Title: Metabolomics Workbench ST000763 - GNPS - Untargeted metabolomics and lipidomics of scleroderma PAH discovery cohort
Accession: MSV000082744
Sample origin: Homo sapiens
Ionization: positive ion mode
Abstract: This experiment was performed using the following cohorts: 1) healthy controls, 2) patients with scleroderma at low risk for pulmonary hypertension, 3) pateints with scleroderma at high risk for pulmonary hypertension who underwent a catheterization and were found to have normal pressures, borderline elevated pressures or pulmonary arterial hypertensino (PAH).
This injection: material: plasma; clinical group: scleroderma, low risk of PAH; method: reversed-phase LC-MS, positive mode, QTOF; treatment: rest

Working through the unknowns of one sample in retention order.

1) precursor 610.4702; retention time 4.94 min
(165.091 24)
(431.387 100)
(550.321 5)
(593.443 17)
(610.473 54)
Mass differences fit NH3 to 593.443. Ranked ion formulas (unconfirmed): C35H64NO7+ 0.46. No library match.

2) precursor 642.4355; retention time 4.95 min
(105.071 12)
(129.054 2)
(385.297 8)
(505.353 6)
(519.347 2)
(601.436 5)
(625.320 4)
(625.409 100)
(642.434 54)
Ion formula probably C38H60NO7+. Estimated probability 0.51.
Chance of each structure for C38H56O7 [M+NH4]+: 0.10 CCCCCCCCCCCCCCCC(=O)OCC(O)C1OC(c2ccc(C)cc2)OC2COC(c3ccc(C)cc3)OC21 (in silico); 0.90 none of these
Peak formulas, by exact mass: 642.434 C38H60NO7+ precursor; 625.409 C38H57O7+ (loss of NH3); 505.353 C30H49O6+; 385.297 C22H41O5+; 105.071 C8H9+

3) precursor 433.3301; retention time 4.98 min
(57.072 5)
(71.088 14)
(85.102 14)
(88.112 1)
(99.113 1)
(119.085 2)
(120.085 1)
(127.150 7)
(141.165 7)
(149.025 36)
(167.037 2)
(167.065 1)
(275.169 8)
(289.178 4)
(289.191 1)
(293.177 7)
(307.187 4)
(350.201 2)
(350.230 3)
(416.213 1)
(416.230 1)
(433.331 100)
Ion formula probably C27H45O4+. This scan alone may not settle the call.

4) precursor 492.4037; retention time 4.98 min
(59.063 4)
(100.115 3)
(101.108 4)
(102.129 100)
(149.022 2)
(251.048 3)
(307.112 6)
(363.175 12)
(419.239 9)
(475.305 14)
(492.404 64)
Fragments with one fitting formula: 102.129 C6H16N+. Ranked ion formulas (unconfirmed): C30H54NO4+ 0.28. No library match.

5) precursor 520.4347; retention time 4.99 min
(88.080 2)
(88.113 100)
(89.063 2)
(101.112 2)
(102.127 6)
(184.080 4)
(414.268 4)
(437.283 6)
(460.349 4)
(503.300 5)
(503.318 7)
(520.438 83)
Fragments with one fitting formula: 88.113 C5H14N+. Ranked ion formulas (unconfirmed): C32H58NO4+ 0.14. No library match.

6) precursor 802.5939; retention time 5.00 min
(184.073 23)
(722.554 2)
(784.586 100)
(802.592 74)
Tentatively the lipid PC 36:2;O (C44H84NO9P, [M+H]+). Estimated probability 0.54.
Peak formulas, by exact mass: 802.592 C44H85NO9P+ precursor; 784.586 C44H83NO8P+ (loss of H2O); 184.073 C5H15NO4P+

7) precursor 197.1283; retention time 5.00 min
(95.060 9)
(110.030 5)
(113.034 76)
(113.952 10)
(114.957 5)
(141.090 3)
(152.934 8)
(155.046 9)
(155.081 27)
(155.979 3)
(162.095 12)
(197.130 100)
Ion C10H17N2O2+, likely [M+H]+ of C10H16N2O2; structure open. Estimated probability 0.71.
Peak formulas, by exact mass: 197.130 C10H17N2O2+ precursor; 155.081 C7H11N2O2+ (loss of C3H6); 113.034 C4H5N2O2+ (loss of C6H12); 95.060 C5H7N2+

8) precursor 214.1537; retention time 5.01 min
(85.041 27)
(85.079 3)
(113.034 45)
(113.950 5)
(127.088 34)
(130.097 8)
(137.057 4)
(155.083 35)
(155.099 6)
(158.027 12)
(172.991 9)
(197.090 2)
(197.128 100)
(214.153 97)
Mass differences fit NH3 to 197.128. Fragments with one fitting formula: 130.097 C5H12N3O+, 113.034 C4H5N2O2+. Formula: undetermined. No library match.

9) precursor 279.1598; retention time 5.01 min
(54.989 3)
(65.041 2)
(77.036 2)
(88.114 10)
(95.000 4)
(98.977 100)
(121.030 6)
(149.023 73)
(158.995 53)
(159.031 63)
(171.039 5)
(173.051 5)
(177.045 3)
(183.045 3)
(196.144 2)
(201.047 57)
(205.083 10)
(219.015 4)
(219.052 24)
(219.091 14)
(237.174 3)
Ion formula probably C16H23O4+. May be an in-source fragment. Some main peaks are unassigned, so the spectrum may be mixed.

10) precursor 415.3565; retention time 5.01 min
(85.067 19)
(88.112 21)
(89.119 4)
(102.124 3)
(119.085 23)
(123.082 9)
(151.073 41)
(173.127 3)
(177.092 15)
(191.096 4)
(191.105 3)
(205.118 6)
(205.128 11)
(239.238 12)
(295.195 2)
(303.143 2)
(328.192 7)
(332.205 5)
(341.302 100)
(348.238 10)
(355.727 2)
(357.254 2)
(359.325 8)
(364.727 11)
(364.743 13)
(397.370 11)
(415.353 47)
The ion is C28H47O2+. This scan alone may not settle the call.

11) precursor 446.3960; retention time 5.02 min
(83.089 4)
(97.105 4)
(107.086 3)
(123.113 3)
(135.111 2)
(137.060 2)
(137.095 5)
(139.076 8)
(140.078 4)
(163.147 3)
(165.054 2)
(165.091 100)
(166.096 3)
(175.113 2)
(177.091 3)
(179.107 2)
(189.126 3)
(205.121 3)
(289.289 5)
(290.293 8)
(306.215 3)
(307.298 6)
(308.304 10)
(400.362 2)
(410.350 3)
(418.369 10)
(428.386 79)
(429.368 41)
Mass differences fit NH3 to 429.368, H2O to 428.386. Ranked ion formulas (unconfirmed): C24H52N3O4+ 0.30. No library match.

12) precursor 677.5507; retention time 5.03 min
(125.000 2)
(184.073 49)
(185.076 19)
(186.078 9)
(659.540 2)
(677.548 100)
Likely the lipid SM 32:1;O2 (C37H75N2O6P, [M+H]+). The selected precursor is its M+2 isotope peak. Estimated probability 0.88.

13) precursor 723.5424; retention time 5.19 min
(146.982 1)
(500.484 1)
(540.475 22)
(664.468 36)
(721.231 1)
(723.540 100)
Tentatively the lipid SM 34:2;O2 (C39H77N2O6P, [M+Na]+). Estimated probability 0.55.
Peak formulas, by exact mass: 723.540 C39H77N2NaO6P+ precursor; 664.468 C36H68NNaO6P+ (loss of C3H9N)

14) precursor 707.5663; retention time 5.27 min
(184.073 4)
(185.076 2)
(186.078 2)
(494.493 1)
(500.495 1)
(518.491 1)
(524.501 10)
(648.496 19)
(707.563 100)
Mass differences fit C3H9N to 648.496. Ranked ion formulas (unconfirmed): C38H80N2O7P+ 0.14. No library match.

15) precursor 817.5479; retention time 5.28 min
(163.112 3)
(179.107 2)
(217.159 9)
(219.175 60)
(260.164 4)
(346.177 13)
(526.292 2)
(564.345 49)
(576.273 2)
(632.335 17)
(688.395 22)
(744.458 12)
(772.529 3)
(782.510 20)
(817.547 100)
Ion C48H73N4O7+, likely [M+NH4]+ of C48H69N3O7; structure open. Class: Benzene and substituted derivatives. Estimated probability 0.74.
Chance of each structure for C48H69N3O7 [M+NH4]+: 0.12 CC(C)(C)c1cc(Cn2c(=O)n(Cc3cc(C(C)(C)C)c(O)c(C(C)(C)C)c3)c(=O)n(C(O)c3cc(C(C)(C)C)c(O)c(C(C)(C)C)c3)c2=O)cc(C(C)(C)C)c1O (in silico); 0.04 CC(C)(C)c1cc(Cn2c(=O)n(Cc3cc(C(C)(C)C)c(O)c(C(C)(C)C)c3)c(=O)n(Cc3cc(C(C)(C)C)c(O)c(C(C)(C)CO)c3)c2=O)cc(C(C)(C)C)c1O (in silico); 0.84 none of these
Peak formulas, by exact mass: 817.547 C48H73N4O7+ precursor; 782.510 C48H68N3O6+ (loss of H2O + NH3); 772.529 C47H70N3O6+ (loss of CH3NO); 744.458 C44H62N3O7+ (loss of C4H11N); 688.395 C40H54N3O7+; 632.335 C36H46N3O7+; 564.345 C33H46N3O5+; 346.177 C18H24N3O4+; 260.164 C16H22NO2+; 219.175 C15H23O+; 217.159 C15H21O+; 163.112 C11H15O+

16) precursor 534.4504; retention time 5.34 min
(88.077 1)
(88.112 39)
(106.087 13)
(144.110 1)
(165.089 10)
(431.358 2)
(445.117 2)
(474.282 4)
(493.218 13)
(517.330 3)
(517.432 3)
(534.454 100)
Fragments with one fitting formula: 106.087 C4H12NO2+, 88.112 C5H14N+. Formula: undetermined. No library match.

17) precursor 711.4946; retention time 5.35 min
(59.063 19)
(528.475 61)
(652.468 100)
Ion formula probably C42H67N2O7+. Another ion of the same compound would help confirm this. Estimated probability 0.84.
Peak formulas, by exact mass: 652.468 C41H64O6+•

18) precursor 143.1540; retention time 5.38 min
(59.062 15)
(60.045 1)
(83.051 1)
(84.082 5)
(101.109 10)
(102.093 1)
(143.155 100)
Ion formula probably C8H19N2+. This spectrum alone may not be enough to confirm it.

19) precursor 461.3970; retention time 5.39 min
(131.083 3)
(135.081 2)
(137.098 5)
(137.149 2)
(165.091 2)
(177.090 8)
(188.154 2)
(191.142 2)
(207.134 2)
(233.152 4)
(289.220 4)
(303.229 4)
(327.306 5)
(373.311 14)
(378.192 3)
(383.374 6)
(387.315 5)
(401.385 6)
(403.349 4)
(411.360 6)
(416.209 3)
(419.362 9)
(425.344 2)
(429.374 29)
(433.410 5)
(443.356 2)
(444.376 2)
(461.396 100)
Ion formula probably C30H53O3+. This scan alone may not settle the call.
